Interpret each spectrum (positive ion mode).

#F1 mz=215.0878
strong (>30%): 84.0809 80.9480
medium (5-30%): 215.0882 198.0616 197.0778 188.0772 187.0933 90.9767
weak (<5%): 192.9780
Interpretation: Mass differences fit NH3 to 198.0616, H2O to 197.0778, CO to 187.0933. tR 12 s.

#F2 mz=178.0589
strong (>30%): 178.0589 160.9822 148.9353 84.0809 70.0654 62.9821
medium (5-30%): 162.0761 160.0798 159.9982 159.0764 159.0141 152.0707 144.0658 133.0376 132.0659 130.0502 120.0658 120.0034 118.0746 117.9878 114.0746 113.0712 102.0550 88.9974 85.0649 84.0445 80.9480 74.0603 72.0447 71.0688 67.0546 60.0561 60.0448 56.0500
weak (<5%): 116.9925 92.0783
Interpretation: Ion formula C6H9N3NaO2+; adduct and structure open. This ion alone may not settle the call. Some main peaks are unassigned, so the spectrum may be mixed. tR 14 s.

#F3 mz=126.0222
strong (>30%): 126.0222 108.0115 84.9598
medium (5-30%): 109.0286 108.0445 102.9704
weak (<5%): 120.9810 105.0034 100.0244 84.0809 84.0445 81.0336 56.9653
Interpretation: Tentatively Taurine, NCCS(=O)(=O)O (C2H7NO3S, [M+H]+). tR 17 s.

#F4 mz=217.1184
strong (>30%): 80.9480 70.0654 [C4H8N+ loss of C5H9NO4]
medium (5-30%): 217.1184 [C9H17N2O4+ precursor] 200.1036 175.1192 159.0506 158.0813 [C7H12NO3+ loss of C2H5NO] 148.0606 [C5H10NO4+ loss of C4H7N] 130.0502 [C5H8NO3+ loss of C4H9NO] 116.0707 [C5H10NO2+ loss of C4H7NO2] 106.0500 [C3H8NO3+ loss of C6H9NO] 90.9767 90.0550 [C3H8NO2+ loss of C6H9NO2] 86.0965 [C5H12N+ loss of C4H5NO4] 84.0809 [C5H10N+ loss of C4H7NO4] 84.0445 [C4H6NO+ loss of C5H11NO3] 82.9450 72.0811 [C4H10N+ loss of C5H7NO4]
weak (<5%): 157.0972 [C7H13N2O2+ loss of C2H4O2] 129.1025 [C6H13N2O+ loss of C3H4O3] 71.0688
Interpretation: Likely formula C9H16N2O4 ([M+H]+, ion C9H17N2O4+). Class: Carboxylic acids and derivatives. tR 17 s.
Chance of each structure for C9H16N2O4 [M+H]+: prolylthreonine, CC(O)C(NC(=O)C1CCCN1)C(=O)O: 0.16 | none of these: 0.84

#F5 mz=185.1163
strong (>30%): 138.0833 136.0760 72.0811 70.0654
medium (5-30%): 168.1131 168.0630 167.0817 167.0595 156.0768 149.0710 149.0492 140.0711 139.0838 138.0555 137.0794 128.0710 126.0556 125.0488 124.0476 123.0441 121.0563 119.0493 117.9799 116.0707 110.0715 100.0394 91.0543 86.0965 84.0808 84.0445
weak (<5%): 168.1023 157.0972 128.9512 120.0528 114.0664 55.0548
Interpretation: Low-mass fragments fit 168.1131 C8H14N3O+, 156.0768 C6H10N3O2+, 140.0711 C7H10NO2+, 128.0710 C6H10NO2+, 126.0556 C6H8NO2+, 116.0707 C5H10NO2+, 110.0715 C5H8N3+. tR 20 s.

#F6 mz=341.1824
strong (>30%): 226.1187 [C10H16N3O3+ loss of C5H9NO2] 70.0654 [C4H8N+]
medium (5-30%): 341.1821 [C15H25N4O5+ precursor] 265.1184 [C13H17N2O4+ loss of C2H8N2O] 227.1214 227.1027 [C10H15N2O4+ loss of C5H10N2O] 210.0624 199.1081 [C9H15N2O3+ loss of C6H10N2O2] 198.1242 [C9H16N3O2+ loss of C6H9NO3] 187.1085 [C8H15N2O3+ loss of C7H10N2O2] 180.0882 156.0768 [C6H10N3O2+ loss of C9H15NO3] 137.0462 [C5H5N4O+] 127.0869 [C6H11N2O+] 116.0707 [C5H10NO2+] 115.0867 [C5H11N2O+] 110.0714 [C5H8N3+] 86.0966 [C5H12N+] 85.0286 [C4H5O2+] 84.0809 [C5H10N+] 84.0446 [C4H6NO+] 72.0811 [C4H10N+]
weak (<5%): 243.0588 155.0818 [C7H11N2O2+ loss of C8H14N2O3] 129.1026 [C6H13N2O+]
Interpretation: Tentatively Pro-Gln-Pro, NC(=O)CCC(NC(=O)C1CCCN1)C(=O)N1CCCC1C(=O)O or a related isomer (C15H24N4O5, [M+H]+). tR 23 s.
Chance of each structure for C15H24N4O5 [M+H]+: Pro-Gln-Pro, NC(=O)CCC(NC(=O)C1CCCN1)C(=O)N1CCCC1C(=O)O: 0.60 | none of these: 0.40

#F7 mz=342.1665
strong (>30%): 227.1027 [C10H15N2O4+ loss of C5H9NO2] 199.1083 [C9H15N2O3+ loss of C6H9NO3] 70.0654 [C4H8N+]
medium (5-30%): 180.0881 156.0767 [C6H10N3O2+ loss of C9H14O4] 116.0708 [C5H10NO2+] 110.0715 [C5H8N3+] 84.0809 [C5H10N+] 84.0445 [C4H6NO+] 72.0810 [C4H10N+]
weak (<5%): 228.1064 86.0966 [C5H12N+]
Interpretation: Likely Pro-Glu-Pro, O=C(O)CCC(NC(=O)C1CCCN1)C(=O)N1CCCC1C(=O)O or a close isomer (C15H23N3O6, [M+H]+). tR 26 s.
Chance of each structure for C15H23N3O6 [M+H]+: Pro-Glu-Pro, O=C(O)CCC(NC(=O)C1CCCN1)C(=O)N1CCCC1C(=O)O: 0.72 | none of these: 0.28

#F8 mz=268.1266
strong (>30%): 268.1278 [C10H19N3NaO4+ precursor] 155.0429 [C4H8N2NaO3+ loss of C6H11NO] 152.0568 137.0464 [C7H7NO2+•] 120.0812 [C8H10N+ loss of C2H9N2NaO4] 84.0810 [C5H10N+ loss of C5H9N2NaO4]
medium (5-30%): 246.8270 227.1031 [C10H15N2O4+ loss of H4NNa] 222.1127 222.0442 211.1080 [C10H15N2O3+ loss of H4NNaO] 210.0506 199.1084 [C9H15N2O3+ loss of CH4NNaO] 196.2377 181.1128 179.1546 162.0912 156.0770 [C6H10N3O2+ loss of C4H9NaO2] 153.0410 140.0824 [C6H10N3O+ loss of C4H9NaO3] 140.0714 [C7H10NO2+ loss of C3H9N2NaO2] 136.0762 [C8H10NO+ loss of C2H9N2NaO3] 130.0866 [C6H12NO2+ loss of C4H7N2NaO2] 127.0394 [C6H7O3+ loss of C4H12N3NaO] 124.9193 121.0481 120.0447 [C7H6NO+ loss of C3H13N2NaO3] 116.0853 114.0661 [C4H8N3O+ loss of C6H11NaO3] 110.0715 [C5H8N3+ loss of C5H11NaO4] 86.0965 [C5H12N+ loss of C5H7N2NaO4] 81.0337 [C5H5O+ loss of C5H14N3NaO3] 72.0811 [C4H10N+ loss of C6H9N2NaO4] 70.0655 [C4H8N+ loss of C6H11N2NaO4] 56.0500 [C3H6N+]
Interpretation: Likely formula C10H19N3O4 ([M+Na]+, ion C10H19N3NaO4+). This ion alone may not settle the call. tR 32 s.

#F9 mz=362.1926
strong (>30%): 215.1392 [C10H19N2O3+ loss of C5H9NO4] 86.0965 [C5H12N+]
medium (5-30%): 243.1340 [C11H19N2O4+ loss of C4H9NO3] 231.0975 [C9H15N2O5+ loss of C6H13NO2] 213.0873 [C9H13N2O4+ loss of C6H15NO3] 201.1239 [C9H17N2O3+ loss of C6H11NO4] 197.1289 [C10H17N2O2+ loss of C5H11NO5] 187.1443 [C9H19N2O2+ loss of C6H9NO5] 120.0658 [C4H10NO3+] 102.0550 [C4H8NO2+] 84.0446 [C4H6NO+] 72.0811 [C4H10N+] 70.0654 [C4H8N+]
weak (<5%): 216.1429 87.0999 74.0603 [C3H8NO+]
Interpretation: Tentatively Leu-Thr-Glu, CC(C)CC(N)C(=O)NC(C(=O)NC(CCC(=O)O)C(=O)O)C(C)O or a related isomer (C15H27N3O7, [M+H]+). tR 33 s.
Chance of each structure for C15H27N3O7 [M+H]+: Leu-Glu-Thr, CC(C)CC(N)C(=O)NC(CCC(=O)O)C(=O)NC(C(=O)O)C(C)O: 0.09 | Ile-Glu-Thr, CCC(C)C(N)C(=O)NC(CCC(=O)O)C(=O)NC(C(=O)O)C(C)O: 0.05 | Leu-Thr-Glu, CC(C)CC(N)C(=O)NC(C(=O)NC(CCC(=O)O)C(=O)O)C(C)O: 0.04 | none of these: 0.82

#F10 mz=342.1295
strong (>30%): 116.0708 [C5H10NO2+] 70.0655 [C4H8N+]
medium (5-30%): 181.0610 [C8H9N2O3+ loss of C6H11NO4] 117.0741
weak (<5%): 72.0811 [C4H10N+]
Interpretation: Likely formula C14H19N3O7 ([M+H]+, ion C14H20N3O7+). tR 33 s.
Chance of each structure: O=C(O)CC(NC(=O)C1CCC(=O)N1)C(=O)N1CCCC1C(=O)O as [M+H]+ (in silico): 0.21 | Glu-Asp-Pro, NC(CCC(=O)O)C(=O)NC(CC(=O)O)C(=O)N1CCCC1C(=O)O as [M+H-H2O]+: 0.03 | none of these: 0.76

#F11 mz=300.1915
strong (>30%): 187.1082 [C8H15N2O3+ loss of C6H11NO] 183.1496 [C10H19N2O+ loss of C4H7NO3] 86.0965 [C5H12N+] 70.0655 [C4H8N+]
medium (5-30%): 300.1920 [C14H26N3O4+ precursor] 211.1444 [C11H19N2O2+ loss of C3H7NO2] 203.1398 [C9H19N2O3+ loss of C5H7NO] 177.1391 [C11H17N2+ loss of C3H9NO4] 154.0865 [C8H12NO2+ loss of C6H14N2O2] 132.0658 [C5H10NO3+ loss of C9H16N2O] 116.0711 [C5H10NO2+ loss of C9H16N2O2] 110.0718 [C5H8N3+ loss of C9H18O4] 89.0421 84.0811 [C5H10N+] 71.0690
weak (<5%): 184.1534 89.0599 72.0811 [C4H10N+]
Interpretation: Likely formula C14H25N3O4 ([M+H]+, ion C14H26N3O4+). tR 36 s.
Chance of each structure for C14H25N3O4 [M+H]+: Ile-Pro-Ala, CCC(C)C(N)C(=O)N1CCCC1C(=O)NC(C)C(=O)O: 0.16 | Leu-Pro-Ala, CC(C)CC(N)C(=O)N1CCCC1C(=O)NC(C)C(=O)O: 0.11 | none of these: 0.73

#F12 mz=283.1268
strong (>30%): 283.1267 [C11H20N2NaO5+ precursor] 170.0423 [C5H9NNaO4+ loss of C6H11NO]
medium (5-30%): 266.1391 178.8919 164.9208 154.0842 [C6H13NNaO2+ loss of C5H7NO3] 152.0320 [C5H7NNaO3+ loss of C6H13NO2] 136.0761 [C8H10NO+ loss of C3H10NNaO4] 133.0864 [C6H13O3+ loss of C5H7N2NaO2] 132.1022 [C6H14NO2+ loss of C5H6NNaO3] 130.0866 [C6H12NO2+ loss of C5H8NNaO3] 121.0840 110.0716 105.0701 [C8H9+ loss of C3H11N2NaO5] 89.0597 [C4H9O2+ loss of C7H11N2NaO3] 86.0966 [C5H12N+ loss of C6H8NNaO5] 84.0809 [C5H10N+ loss of C6H10NNaO5] 84.0447 [C4H6NO+ loss of C7H14NNaO4] 70.9348 70.0655 [C4H8N+]
weak (<5%): 181.9899 105.8982 103.0475 65.8945
Interpretation: Likely formula C11H20N2O5 ([M+Na]+, ion C11H20N2NaO5+). This ion alone may not settle the call. tR 40 s.

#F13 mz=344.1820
strong (>30%): 86.0965 [C5H12N+] 70.0654 [C4H8N+]
medium (5-30%): 344.1812 [C15H26N3O6+ precursor] 230.1667 229.1185 [C10H17N2O4+ loss of C5H9NO2] 227.1025 [C10H15N2O4+ loss of C5H11NO2] 199.1084 [C9H15N2O3+ loss of C6H11NO3] 185.1653 [C10H21N2O+ loss of C5H5NO5] 184.1163 183.1133 [C9H15N2O2+ loss of C6H11NO4] 182.1291 [C9H16N3O+ loss of C6H10O5] 157.1335 [C8H17N2O+ loss of C7H9NO5] 143.1182 [C7H15N2O+] 129.1027 [C6H13N2O+] 116.0707 [C5H10NO2+] 114.0344 110.0715 [C5H8N3+] 84.0810 [C5H10N+] 72.0810 [C4H10N+] 71.0687
weak (<5%): 71.0899 59.0308 51.9553
Interpretation: Ion formula probably C15H26N3O6+. tR 42 s.
Chance of each structure for C15H25N3O6 [M+H]+: Pro-Glu-Val, CC(C)C(NC(=O)C(CCC(=O)O)NC(=O)C1CCCN1)C(=O)O: 0.13 | Asp-Leu-Pro, CC(C)CC(NC(=O)C(N)CC(=O)O)C(=O)N1CCCC1C(=O)O: 0.05 | Leu-Asp-Pro, CC(C)CC(N)C(=O)NC(CC(=O)O)C(=O)N1CCCC1C(=O)O: 0.05 | none of these: 0.77

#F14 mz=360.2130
strong (>30%): 185.1652 [C10H21N2O+ loss of C6H9NO5] 86.0965 [C5H12N+] 72.0811 [C4H10N+]
medium (5-30%): 298.1393 [C13H20N3O5+ loss of C3H10O] 297.1557 261.1443 [C11H21N2O5+ loss of C5H9NO] 231.0612 [C8H11N2O6+ loss of C8H19N] 230.0773 [C8H12N3O5+ loss of C8H18O] 213.1602 [C11H21N2O2+ loss of C5H9NO4] 212.0924 [C10H14NO4+ loss of C6H16N2O2] 189.1239 [C8H17N2O3+ loss of C8H13NO3] 186.1683 185.0561 [C7H9N2O4+ loss of C9H21NO2] 173.0559 [C6H9N2O4+ loss of C10H21NO2] 171.1131 [C8H15N2O2+ loss of C8H15NO4] 148.0607 [C5H10NO4+] 143.1183 [C7H15N2O+] 132.1023 [C6H14NO2+] 129.1022 [C6H13N2O+] 127.0504 [C5H7N2O2+] 88.0394 [C3H6NO2+] 87.0553 [C3H7N2O+] 84.0809 [C5H10N+] 84.0445 [C4H6NO+] 70.0655 [C4H8N+]
weak (<5%): 247.1281 240.1354 [C11H18N3O3+ loss of C5H12O3] 208.0323 75.0555 [C2H7N2O+] 70.0291 [C3H4NO+]
Interpretation: Tentatively Leu-Val-Glu, CC(C)CC(N)C(=O)NC(C(=O)NC(CCC(=O)O)C(=O)O)C(C)C or a related isomer (C16H29N3O6, [M+H]+). tR 44 s.
Chance of each structure for C16H29N3O6 [M+H]+: Val-Ile-Glu, CCC(C)C(NC(=O)C(N)C(C)C)C(=O)NC(CCC(=O)O)C(=O)O: 0.06 | Leu-Val-Glu, CC(C)CC(N)C(=O)NC(C(=O)NC(CCC(=O)O)C(=O)O)C(C)C: 0.04 | Ile-Val-Glu, CCC(C)C(N)C(=O)NC(C(=O)NC(CCC(=O)O)C(=O)O)C(C)C: 0.04 | none of these: 0.86

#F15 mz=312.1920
strong (>30%): 197.1289 [C10H17N2O2+ loss of C5H9NO2] 169.1337 [C9H17N2O+ loss of C6H9NO3] 116.0708 [C5H10NO2+ loss of C10H16N2O2] 70.0655 [C4H8N+]
medium (5-30%): 215.1386 [C10H19N2O3+ loss of C5H7NO] 198.1325 170.1371 110.0716 [C5H8N3+] 84.0445 [C4H6NO+] 72.0811 [C4H10N+]
weak (<5%): 86.0965 [C5H12N+]
Interpretation: Tentatively Pro-Val-Pro, CC(C)C(NC(=O)C1CCCN1)C(=O)N1CCCC1C(=O)O or a related isomer (C15H25N3O4, [M+H]+). Class: Carboxylic acids and derivatives. tR 46 s.
Chance of each structure for C15H25N3O4 [M+H]+: Pro-Val-Pro, CC(C)C(NC(=O)C1CCCN1)C(=O)N1CCCC1C(=O)O: 0.62 | Val-pro-pro, CC(C)C(N)C(=O)N1CCCC1C(=O)N1CCCC1C(=O)O: 0.06 | none of these: 0.32

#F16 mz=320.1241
strong (>30%): 303.0979 [C15H15N2O5+ loss of NH3] 159.0918 [C10H11N2+ loss of C5H7NO5] 144.0811 [C10H10N+ loss of C5H8N2O5] 130.0654 [C9H8N+ loss of C6H10N2O5]
medium (5-30%): 304.0998 258.9284 198.0162 174.1322 173.1290 170.0604 [C11H8NO+ loss of C4H10N2O4] 160.0953 154.8883 132.0811 [C9H10N+ loss of C6H8N2O5] 129.1026 [C6H13N2O+ loss of C9H5NO4] 118.9773 110.0714 [C5H8N3+] 91.8964 91.8885 88.0395 [C3H6NO2+] 86.0966 [C5H12N+] 84.0809 [C5H10N+] 72.0811 [C4H10N+] 70.0655 [C4H8N+] 59.0581 54.0700 52.9536
Interpretation: Tentatively Tryptophyl-Aspartate, NC(Cc1c[nH]c2ccccc12)C(=O)NC(CC(=O)O)C(=O)O or a related isomer (C15H17N3O5, [M+H]+). Class: Carboxylic acids and derivatives. tR 48 s.
Chance of each structure for C15H17N3O5 [M+H]+: Tryptophyl-Aspartate, NC(Cc1c[nH]c2ccccc12)C(=O)NC(CC(=O)O)C(=O)O: 0.69 | none of these: 0.31

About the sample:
Organism: Mus musculus
Mass spectrometer: Q Exactive
Study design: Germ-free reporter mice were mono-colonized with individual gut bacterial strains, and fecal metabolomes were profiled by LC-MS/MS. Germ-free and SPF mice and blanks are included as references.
Material: feces
Title: Mono-Colonized GF Reporter Mice
